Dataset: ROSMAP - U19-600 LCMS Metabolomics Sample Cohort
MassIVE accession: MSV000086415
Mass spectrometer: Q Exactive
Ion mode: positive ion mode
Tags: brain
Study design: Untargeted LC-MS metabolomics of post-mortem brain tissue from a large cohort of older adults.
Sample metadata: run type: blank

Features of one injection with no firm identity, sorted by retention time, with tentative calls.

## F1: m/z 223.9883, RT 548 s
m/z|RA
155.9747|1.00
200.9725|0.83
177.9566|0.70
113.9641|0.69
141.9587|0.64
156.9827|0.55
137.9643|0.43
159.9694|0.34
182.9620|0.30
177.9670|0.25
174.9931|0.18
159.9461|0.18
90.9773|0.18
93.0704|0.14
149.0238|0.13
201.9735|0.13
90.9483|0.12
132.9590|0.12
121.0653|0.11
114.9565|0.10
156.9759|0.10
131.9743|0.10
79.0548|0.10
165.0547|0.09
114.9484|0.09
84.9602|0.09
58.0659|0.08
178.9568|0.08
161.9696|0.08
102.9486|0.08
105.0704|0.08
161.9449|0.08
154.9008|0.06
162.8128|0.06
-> Reads as inorganic or metal-containing ion.

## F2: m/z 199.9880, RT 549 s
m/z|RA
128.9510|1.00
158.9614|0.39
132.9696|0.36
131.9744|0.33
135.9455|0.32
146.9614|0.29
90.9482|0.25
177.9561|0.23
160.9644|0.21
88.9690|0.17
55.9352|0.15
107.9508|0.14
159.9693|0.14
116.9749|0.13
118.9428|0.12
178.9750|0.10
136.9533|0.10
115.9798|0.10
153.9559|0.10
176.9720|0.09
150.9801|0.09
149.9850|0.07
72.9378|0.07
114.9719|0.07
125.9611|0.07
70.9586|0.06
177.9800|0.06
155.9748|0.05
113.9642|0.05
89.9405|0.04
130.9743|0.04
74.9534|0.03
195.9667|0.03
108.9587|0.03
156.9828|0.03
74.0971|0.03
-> Reads as inorganic or metal-containing ion.

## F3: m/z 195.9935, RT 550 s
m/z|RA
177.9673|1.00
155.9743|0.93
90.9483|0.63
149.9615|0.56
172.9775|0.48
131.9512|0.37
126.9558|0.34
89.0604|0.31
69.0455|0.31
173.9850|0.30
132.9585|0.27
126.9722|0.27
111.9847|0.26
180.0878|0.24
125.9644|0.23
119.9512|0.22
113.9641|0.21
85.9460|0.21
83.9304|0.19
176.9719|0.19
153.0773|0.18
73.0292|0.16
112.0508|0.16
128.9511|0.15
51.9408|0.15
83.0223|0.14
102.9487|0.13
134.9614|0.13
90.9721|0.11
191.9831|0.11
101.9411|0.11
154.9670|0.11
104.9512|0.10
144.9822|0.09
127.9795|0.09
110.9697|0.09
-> Reads as inorganic or metal-containing ion.

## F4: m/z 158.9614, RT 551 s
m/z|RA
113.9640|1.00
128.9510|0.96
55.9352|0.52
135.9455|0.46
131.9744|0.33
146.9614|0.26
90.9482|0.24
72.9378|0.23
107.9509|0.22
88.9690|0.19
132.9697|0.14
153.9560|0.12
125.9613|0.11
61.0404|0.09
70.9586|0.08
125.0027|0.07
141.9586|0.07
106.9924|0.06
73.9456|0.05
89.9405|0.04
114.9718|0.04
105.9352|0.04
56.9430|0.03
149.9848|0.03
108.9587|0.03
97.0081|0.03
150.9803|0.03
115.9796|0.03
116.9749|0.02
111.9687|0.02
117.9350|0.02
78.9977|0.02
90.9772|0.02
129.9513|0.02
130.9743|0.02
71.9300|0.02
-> Reads as inorganic or metal-containing ion.

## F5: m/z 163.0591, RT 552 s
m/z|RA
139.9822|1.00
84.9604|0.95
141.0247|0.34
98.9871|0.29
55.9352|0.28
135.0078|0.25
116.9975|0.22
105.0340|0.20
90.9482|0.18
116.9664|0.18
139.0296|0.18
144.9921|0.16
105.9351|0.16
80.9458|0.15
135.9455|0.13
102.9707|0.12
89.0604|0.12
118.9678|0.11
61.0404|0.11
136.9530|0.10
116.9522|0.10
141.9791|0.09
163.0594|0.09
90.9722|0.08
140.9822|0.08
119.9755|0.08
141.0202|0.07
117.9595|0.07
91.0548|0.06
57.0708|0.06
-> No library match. No formula scored well. By mass alone: 91.0548 C7H7+, 89.0604 C4H9O2+.

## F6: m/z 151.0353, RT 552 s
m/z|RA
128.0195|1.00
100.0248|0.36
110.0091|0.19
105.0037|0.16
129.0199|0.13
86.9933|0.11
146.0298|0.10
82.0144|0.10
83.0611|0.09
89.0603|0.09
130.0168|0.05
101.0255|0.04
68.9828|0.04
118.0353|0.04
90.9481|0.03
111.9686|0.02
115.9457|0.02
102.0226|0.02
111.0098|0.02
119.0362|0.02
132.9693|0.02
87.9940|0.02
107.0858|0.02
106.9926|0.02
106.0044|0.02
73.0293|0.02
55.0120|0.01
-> Likely magnesium adduct ion: MgC5H7N2O2+.

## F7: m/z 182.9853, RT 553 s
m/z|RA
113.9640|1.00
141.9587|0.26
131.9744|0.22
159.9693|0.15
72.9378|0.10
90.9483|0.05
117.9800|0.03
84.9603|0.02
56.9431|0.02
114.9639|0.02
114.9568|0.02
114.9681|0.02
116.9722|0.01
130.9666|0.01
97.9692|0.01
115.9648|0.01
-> Reads as inorganic or metal-containing ion.

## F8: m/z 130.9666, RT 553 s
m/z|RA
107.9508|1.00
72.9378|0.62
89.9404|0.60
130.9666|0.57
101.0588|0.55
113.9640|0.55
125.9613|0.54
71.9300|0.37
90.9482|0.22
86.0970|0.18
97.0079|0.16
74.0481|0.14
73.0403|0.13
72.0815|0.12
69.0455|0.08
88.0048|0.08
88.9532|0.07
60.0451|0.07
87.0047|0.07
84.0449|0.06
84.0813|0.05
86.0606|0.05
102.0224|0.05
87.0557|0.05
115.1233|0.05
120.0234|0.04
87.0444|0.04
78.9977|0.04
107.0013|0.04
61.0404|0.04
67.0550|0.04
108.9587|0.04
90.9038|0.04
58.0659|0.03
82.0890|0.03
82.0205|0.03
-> Likely iron adduct ion: FeC2H5NO2+.
